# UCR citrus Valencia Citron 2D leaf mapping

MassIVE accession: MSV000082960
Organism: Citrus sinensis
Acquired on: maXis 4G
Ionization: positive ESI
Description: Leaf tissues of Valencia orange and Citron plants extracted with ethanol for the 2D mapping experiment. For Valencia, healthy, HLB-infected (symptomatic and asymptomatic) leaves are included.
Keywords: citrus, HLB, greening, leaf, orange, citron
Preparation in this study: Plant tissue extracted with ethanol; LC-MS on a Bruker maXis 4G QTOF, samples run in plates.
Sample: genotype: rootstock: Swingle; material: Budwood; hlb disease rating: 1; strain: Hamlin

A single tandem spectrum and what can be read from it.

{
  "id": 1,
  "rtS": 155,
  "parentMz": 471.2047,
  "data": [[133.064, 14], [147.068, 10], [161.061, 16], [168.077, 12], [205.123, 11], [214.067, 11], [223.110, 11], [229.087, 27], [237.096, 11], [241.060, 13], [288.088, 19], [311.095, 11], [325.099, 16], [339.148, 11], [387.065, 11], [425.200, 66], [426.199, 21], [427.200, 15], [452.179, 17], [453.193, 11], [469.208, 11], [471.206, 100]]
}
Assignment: Losses from the precursor: H2O to 453.193, CH2O2 to 425.200. No confident formula. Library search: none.
